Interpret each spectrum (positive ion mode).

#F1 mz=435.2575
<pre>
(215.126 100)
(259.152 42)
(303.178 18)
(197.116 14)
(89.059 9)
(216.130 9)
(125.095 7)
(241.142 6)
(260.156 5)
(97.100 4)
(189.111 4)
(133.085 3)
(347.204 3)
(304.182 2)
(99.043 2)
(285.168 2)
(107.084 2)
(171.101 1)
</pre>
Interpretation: C21H39O9+; most likely C21H38O9 as [M+H]+. No structure assigned. (p = 0.87). RT = 5.7 min.
Possible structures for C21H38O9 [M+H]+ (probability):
O=C1CCCCCCCC(=O)OCCOCCOCCOCCOCCOCCO1 (in silico), p=17%
something else, p=83%
Peak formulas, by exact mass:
m/z 303.178 C15H27O6+
m/z 259.152 C13H23O5+
m/z 241.142 C13H21O4+
m/z 215.126 C11H19O4+
m/z 197.116 C11H17O3+
m/z 125.095 C8H13O+
m/z 89.059 C4H9O2+

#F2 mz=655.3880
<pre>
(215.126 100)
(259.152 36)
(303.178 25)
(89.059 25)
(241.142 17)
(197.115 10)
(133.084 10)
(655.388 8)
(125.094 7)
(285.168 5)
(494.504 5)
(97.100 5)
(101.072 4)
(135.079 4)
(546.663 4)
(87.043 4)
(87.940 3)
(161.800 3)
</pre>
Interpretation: Ion formula probably C31H59O14+. (p = 0.53). RT = 6.2 min.
Peak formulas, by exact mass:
m/z 655.388 C31H59O14+ precursor
m/z 303.178 C15H27O6+
m/z 285.168 C15H25O5+
m/z 259.152 C13H23O5+
m/z 241.142 C13H21O4+
m/z 215.126 C11H19O4+
m/z 197.115 C11H17O3+
m/z 125.094 C8H13O+
m/z 97.100 C7H13+
m/z 89.059 C4H9O2+

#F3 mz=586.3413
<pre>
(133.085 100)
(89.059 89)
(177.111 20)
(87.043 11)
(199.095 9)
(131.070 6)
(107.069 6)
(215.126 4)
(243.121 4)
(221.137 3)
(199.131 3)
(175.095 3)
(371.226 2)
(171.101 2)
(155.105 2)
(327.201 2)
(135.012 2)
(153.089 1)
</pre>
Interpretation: C26H52NO13+; most likely C26H48O13 as [M+NH4]+. No structure assigned. (p = 0.77). RT = 5.7 min.
Peak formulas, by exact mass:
m/z 199.095 C10H15O4+
m/z 177.111 C8H17O4+
m/z 131.070 C6H11O3+
m/z 107.069 C4H11O3+
m/z 89.059 C4H9O2+
m/z 87.043 C4H7O2+

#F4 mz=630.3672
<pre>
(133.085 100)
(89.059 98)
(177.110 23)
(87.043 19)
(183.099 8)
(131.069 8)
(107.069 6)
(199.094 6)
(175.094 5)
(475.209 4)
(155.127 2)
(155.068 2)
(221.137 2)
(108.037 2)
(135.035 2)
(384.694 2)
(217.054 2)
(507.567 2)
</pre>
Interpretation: Ion formula probably C28H56NO14+. (p = 0.64). RT = 5.8 min.
Peak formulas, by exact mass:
m/z 199.094 C10H15O4+
m/z 183.099 C10H15O3+
m/z 177.110 C8H17O4+
m/z 131.069 C6H11O3+
m/z 107.069 C4H11O3+
m/z 89.059 C4H9O2+
m/z 87.043 C4H7O2+

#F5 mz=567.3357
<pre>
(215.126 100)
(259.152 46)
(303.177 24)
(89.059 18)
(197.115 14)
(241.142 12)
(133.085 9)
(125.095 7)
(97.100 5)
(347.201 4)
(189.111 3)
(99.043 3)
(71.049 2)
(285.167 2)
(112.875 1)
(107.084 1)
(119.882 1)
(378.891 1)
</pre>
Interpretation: C27H51O12+; most likely C27H50O12 as [M+H]+. No structure assigned. (p = 0.81). RT = 6.0 min.
Peak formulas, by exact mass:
m/z 303.177 C15H27O6+
m/z 259.152 C13H23O5+
m/z 241.142 C13H21O4+
m/z 215.126 C11H19O4+
m/z 197.115 C11H17O3+
m/z 125.095 C8H13O+
m/z 97.100 C7H13+
m/z 89.059 C4H9O2+

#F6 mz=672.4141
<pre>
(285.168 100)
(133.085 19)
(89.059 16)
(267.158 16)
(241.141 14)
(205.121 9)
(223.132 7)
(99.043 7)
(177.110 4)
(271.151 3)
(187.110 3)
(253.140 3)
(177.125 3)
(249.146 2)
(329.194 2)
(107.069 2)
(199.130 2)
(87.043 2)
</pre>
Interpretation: Tentative formulas, best first: C31H62NO14+ (score 0.82, explains 86%). Top candidate: [M+NH4]+ of C31H58O14. Assuming C31H62NO14+: assigned ions: 285.168 C15H25O5+, 267.158 C15H23O4+, 241.141 C13H21O4+, 223.132 C13H19O3+, 205.121 C13H17O2+, 177.110 C8H17O4+, 99.043 C5H7O2+, 89.059 C4H9O2+. RT = 6.2 min

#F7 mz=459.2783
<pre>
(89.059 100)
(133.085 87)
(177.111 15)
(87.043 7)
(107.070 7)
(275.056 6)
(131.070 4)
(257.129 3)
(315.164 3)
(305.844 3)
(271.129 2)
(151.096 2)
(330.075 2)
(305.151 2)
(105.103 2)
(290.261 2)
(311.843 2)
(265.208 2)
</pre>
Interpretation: Likely decaethylene glycol, OCCOCCOCCOCCOCCOCCOCCOCCOCCOCCO (C20H42O11, [M+H]+). Likely class: Organooxygen compounds. (p = 0.71). RT = 6.1 min.
Possible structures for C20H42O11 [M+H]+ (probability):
decaethylene glycol, OCCOCCOCCOCCOCCOCCOCCOCCOCCOCCO, p=71%
something else, p=29%
Peak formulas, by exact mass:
m/z 177.111 C8H17O4+ (*CCOCCOCCOCCO)
m/z 131.070 C6H11O3+
m/z 107.070 C4H11O3+ (*OCCOCCO)
m/z 89.059 C4H9O2+ (*CCOCCO)
m/z 87.043 C4H7O2+

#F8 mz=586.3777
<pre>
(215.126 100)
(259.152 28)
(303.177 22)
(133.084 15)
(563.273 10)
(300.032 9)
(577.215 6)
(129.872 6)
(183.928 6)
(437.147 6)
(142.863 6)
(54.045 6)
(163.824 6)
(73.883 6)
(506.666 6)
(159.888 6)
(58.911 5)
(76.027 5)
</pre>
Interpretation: Tentative formulas, best first: C27H56NO12+ (score 0.09, explains 32%). RT = 5.9 min

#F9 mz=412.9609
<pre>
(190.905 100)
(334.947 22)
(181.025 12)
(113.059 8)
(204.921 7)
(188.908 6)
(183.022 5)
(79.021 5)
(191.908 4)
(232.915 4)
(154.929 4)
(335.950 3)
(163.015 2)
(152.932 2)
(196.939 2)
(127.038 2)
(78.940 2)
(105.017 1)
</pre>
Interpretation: Reads as inorganic or metal-containing ion. (p = 0.80). RT = 5.7 min

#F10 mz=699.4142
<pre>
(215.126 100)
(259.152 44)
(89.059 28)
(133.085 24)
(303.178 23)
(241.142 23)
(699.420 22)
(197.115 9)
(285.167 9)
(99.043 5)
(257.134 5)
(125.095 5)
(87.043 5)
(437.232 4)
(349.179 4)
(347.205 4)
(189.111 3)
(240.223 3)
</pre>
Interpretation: Ion formula probably C33H63O15+. Another ion of the same compound would help confirm this. (p = 0.77). RT = 6.2 min.
Peak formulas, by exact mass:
m/z 303.178 C15H27O6+
m/z 285.167 C15H25O5+
m/z 259.152 C13H23O5+
m/z 241.142 C13H21O4+
m/z 215.126 C11H19O4+
m/z 197.115 C11H17O3+
m/z 125.095 C8H13O+
m/z 99.043 C5H7O2+
m/z 89.059 C4H9O2+
m/z 87.043 C4H7O2+

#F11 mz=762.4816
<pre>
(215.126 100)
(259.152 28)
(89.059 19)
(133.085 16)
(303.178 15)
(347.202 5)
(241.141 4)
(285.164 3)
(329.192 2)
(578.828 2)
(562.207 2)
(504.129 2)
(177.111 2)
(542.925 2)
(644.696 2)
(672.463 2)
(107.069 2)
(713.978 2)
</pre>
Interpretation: C35H72NO16+; most likely C35H68O16 as [M+NH4]+. No structure assigned. (p = 0.76). RT = 6.2 min.
Peak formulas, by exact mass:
m/z 303.178 C15H27O6+
m/z 259.152 C13H23O5+
m/z 215.126 C11H19O4+
m/z 89.059 C4H9O2+

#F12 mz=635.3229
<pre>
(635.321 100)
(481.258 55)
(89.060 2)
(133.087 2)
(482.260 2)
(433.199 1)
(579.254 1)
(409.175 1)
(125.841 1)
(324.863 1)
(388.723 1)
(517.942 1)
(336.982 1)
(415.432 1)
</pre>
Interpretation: Ion formula probably C28H52NaO14+. Another ion of the same compound would help confirm this. (p = 0.68). RT = 6.1 min.
Peak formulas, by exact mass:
m/z 635.321 C28H52NaO14+ precursor
m/z 481.258 C20H42NaO11+

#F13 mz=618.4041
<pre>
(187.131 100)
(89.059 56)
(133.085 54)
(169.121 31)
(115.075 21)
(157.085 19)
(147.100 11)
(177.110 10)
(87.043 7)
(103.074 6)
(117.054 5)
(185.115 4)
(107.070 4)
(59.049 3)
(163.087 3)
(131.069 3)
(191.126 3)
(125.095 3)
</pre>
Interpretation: C28H60NO13+; most likely C28H56O13 as [M+NH4]+. No structure assigned. This scan alone may not settle the call. (p = 0.88). RT = 5.8 min.
Possible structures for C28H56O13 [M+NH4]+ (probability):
O=C(CCCCCCCO)OCCOCCOCCOCCOCCOCCOCCOCCOCCOCCO (in silico), p=13%
CCCCCC(O)CC(=O)OCCOCCOCCOCCOCCOCCOCCOCCOCCOCCO (in silico), p=3%
something else, p=84%
Peak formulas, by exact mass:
m/z 187.131 C10H19O3+
m/z 177.110 C8H17O4+
m/z 169.121 C10H17O2+
m/z 157.085 C8H13O3+
m/z 147.100 C7H15O3+
m/z 117.054 C5H9O3+
m/z 115.075 C6H11O2+
m/z 103.074 C5H11O2+
m/z 89.059 C4H9O2+
m/z 87.043 C4H7O2+

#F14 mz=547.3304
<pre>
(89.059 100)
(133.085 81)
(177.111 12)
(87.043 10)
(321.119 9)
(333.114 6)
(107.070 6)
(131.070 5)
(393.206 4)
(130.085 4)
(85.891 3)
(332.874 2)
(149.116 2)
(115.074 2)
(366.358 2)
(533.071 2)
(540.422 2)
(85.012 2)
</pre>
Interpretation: Likely dodecaethylene glycol, OCCOCCOCCOCCOCCOCCOCCOCCOCCOCCOCCOCCO (C24H50O13, [M+H]+). (p = 0.82). RT = 6.0 min.
Possible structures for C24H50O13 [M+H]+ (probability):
dodecaethylene glycol, OCCOCCOCCOCCOCCOCCOCCOCCOCCOCCOCCOCCO, p=82%
something else, p=18%
Peak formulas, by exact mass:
m/z 177.111 C8H17O4+ (*CCOCCOCCOCCO)
m/z 131.070 C6H11O3+
m/z 107.070 C4H11O3+ (*OCCOCCO)
m/z 89.059 C4H9O2+ (*CCOCCO)
m/z 87.043 C4H7O2+

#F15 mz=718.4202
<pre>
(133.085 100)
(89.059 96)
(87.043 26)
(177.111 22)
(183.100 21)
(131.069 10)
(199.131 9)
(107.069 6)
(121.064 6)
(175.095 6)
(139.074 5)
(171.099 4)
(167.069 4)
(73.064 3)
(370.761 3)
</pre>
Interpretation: Tentative formulas, best first: C32H64NO16+ (score 0.55, explains 93%). Top candidate: [M+NH4]+ of C32H60O16. Assuming C32H64NO16+: main product ions: 199.131 C11H19O3+, 183.100 C10H15O3+, 177.111 C8H17O4+, 175.095 C8H15O4+, 171.099 C9H15O3+, 167.069 C9H11O3+, 139.074 C8H11O2+, 131.069 C6H11O3+, 121.064 C8H9O+, 107.069 C4H11O3+, 89.059 C4H9O2+, 87.043 C4H7O2+. RT = 6.0 min

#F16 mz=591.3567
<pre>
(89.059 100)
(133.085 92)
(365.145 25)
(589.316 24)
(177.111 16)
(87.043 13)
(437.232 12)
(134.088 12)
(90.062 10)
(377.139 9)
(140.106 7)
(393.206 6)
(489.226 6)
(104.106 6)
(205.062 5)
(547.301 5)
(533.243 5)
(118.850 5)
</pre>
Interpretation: Ion formula probably C26H55O14+. Another ion of the same compound would help confirm this. (p = 0.54). RT = 6.0 min.
Peak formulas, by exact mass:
m/z 177.111 C8H17O4+
m/z 89.059 C4H9O2+
m/z 87.043 C4H7O2+

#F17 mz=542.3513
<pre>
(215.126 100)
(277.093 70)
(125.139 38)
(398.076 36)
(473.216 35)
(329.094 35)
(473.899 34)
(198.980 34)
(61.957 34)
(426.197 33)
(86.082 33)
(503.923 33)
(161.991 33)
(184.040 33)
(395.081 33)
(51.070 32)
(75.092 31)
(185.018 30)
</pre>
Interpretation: Composition C25H52NO11+; not identified further. This scan alone may not settle the call. RT = 5.9 min

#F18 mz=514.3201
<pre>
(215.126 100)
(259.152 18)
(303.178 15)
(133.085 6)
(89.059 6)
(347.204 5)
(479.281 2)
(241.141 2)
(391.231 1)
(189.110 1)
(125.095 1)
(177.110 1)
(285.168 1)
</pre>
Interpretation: C23H48NO11+; most likely C23H44O11 as [M+NH4]+. No structure assigned. (p = 0.88). RT = 5.8 min.
Possible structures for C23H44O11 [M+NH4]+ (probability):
O=C(O)CCCCCCCC(=O)OCCOCCOCCOCCOCCOCCOCCO (in silico), p=15%
O=C(CCCCCCCC(=O)OCCOCCOCCOCCO)OCCOCCOCCO (in silico), p=7%
something else, p=78%
Peak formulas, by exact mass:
m/z 259.152 C13H23O5+
m/z 215.126 C11H19O4+
m/z 89.059 C4H9O2+

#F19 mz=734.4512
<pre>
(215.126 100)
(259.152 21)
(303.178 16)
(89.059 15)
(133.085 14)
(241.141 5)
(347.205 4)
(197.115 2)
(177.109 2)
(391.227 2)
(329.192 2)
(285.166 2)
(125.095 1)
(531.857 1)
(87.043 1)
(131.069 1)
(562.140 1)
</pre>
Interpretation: C33H68NO16+; most likely C33H64O16 as [M+NH4]+. No structure assigned. (p = 0.87). RT = 6.2 min.
Peak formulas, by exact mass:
m/z 303.178 C15H27O6+
m/z 259.152 C13H23O5+
m/z 241.141 C13H21O4+
m/z 215.126 C11H19O4+
m/z 89.059 C4H9O2+

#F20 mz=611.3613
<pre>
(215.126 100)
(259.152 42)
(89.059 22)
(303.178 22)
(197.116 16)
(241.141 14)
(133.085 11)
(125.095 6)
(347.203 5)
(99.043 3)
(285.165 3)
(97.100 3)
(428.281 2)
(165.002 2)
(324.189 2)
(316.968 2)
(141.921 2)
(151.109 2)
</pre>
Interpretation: Ion formula probably C29H55O13+. (p = 0.53). RT = 6.1 min.
Peak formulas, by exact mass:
m/z 347.203 C17H31O7+
m/z 303.178 C15H27O6+
m/z 259.152 C13H23O5+
m/z 241.141 C13H21O4+
m/z 215.126 C11H19O4+
m/z 197.116 C11H17O3+
m/z 125.095 C8H13O+
m/z 89.059 C4H9O2+

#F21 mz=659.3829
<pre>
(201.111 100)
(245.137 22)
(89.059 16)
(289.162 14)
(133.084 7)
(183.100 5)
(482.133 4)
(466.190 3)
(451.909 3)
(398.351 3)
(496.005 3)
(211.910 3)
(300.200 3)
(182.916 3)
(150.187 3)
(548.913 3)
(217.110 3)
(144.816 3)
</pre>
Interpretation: C30H59O15+; most likely C30H58O15 as [M+H]+. No structure assigned. (p = 0.86). RT = 5.7 min.
Possible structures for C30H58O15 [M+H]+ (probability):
O=C(O)CCCCCCC(=O)OCCOCCOCCOCCOCCOCCOCCOCCOCCOCCOCCO (in silico), p=7%
O=C(CCCCCCC(=O)OCCOCCOCCOCCOCCOCCO)OCCOCCOCCOCCOCCO (in silico), p=6%
something else, p=87%
Peak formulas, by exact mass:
m/z 289.162 C14H25O6+
m/z 245.137 C12H21O5+
m/z 201.111 C10H17O4+
m/z 183.100 C10H15O3+
m/z 89.059 C4H9O2+

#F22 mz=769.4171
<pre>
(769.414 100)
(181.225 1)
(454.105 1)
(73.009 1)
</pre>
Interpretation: Ion formula probably C34H66NaO17+. Another ion of the same compound would help confirm this. RT = 5.9 min

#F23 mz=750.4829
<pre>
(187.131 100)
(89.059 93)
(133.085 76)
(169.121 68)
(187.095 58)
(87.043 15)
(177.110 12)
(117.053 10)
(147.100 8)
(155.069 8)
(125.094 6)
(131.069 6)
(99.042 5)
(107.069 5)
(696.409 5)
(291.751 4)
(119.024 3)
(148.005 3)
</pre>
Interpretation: Ion formula probably C34H72NO16+. (p = 0.58). RT = 6.0 min.
Possible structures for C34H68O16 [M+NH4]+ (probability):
O=C(CCCCCCCO)OCCOCCOCCOCCOCCOCCOCCOCCOCCOCCOCCOCCOCCO (in silico), p=15%
something else, p=85%
Peak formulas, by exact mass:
m/z 187.131 C10H19O3+
m/z 187.095 C9H15O4+
m/z 177.110 C8H17O4+
m/z 169.121 C10H17O2+
m/z 155.069 C8H11O3+
m/z 147.100 C7H15O3+
m/z 131.069 C6H11O3+
m/z 125.094 C8H13O+
m/z 117.053 C5H9O3+
m/z 107.069 C4H11O3+
m/z 99.042 C5H7O2+
m/z 89.059 C4H9O2+
m/z 87.043 C4H7O2+

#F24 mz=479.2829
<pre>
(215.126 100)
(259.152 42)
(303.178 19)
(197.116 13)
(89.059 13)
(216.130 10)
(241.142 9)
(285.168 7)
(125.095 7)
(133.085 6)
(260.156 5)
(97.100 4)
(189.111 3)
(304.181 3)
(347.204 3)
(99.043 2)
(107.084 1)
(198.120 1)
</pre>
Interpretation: C23H43O10+; most likely C23H42O10 as [M+H]+. No structure assigned. (p = 0.88). RT = 5.8 min.
Possible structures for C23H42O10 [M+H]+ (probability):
O=C1CCCCCCCC(=O)OCCOCCOCCOCCOCCOCCOCCO1 (in silico), p=22%
something else, p=78%
Peak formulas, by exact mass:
m/z 303.178 C15H27O6+
m/z 285.168 C15H25O5+
m/z 259.152 C13H23O5+
m/z 241.142 C13H21O4+
m/z 215.126 C11H19O4+
m/z 197.116 C11H17O3+
m/z 125.095 C8H13O+
m/z 89.059 C4H9O2+

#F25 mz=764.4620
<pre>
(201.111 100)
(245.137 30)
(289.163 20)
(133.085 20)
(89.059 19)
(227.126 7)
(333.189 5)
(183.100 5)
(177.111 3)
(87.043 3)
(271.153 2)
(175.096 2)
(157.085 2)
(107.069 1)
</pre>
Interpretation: C34H70NO17+; most likely C34H66O17 as [M+NH4]+. No structure assigned. (p = 0.83). RT = 5.9 min.
Possible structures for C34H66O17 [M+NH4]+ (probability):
O=C(O)CCCCCCC(=O)OCCOCCOCCOCCOCCOCCOCCOCCOCCOCCOCCOCCOCCO (in silico), p=15%
something else, p=85%
Peak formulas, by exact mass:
m/z 333.189 C16H29O7+
m/z 289.163 C14H25O6+
m/z 245.137 C12H21O5+
m/z 227.126 C12H19O4+
m/z 201.111 C10H17O4+
m/z 183.100 C10H15O3+
m/z 89.059 C4H9O2+

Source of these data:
Source given for the study: environmental samples
MS platform: LTQ Orbitrap Elite
Sample: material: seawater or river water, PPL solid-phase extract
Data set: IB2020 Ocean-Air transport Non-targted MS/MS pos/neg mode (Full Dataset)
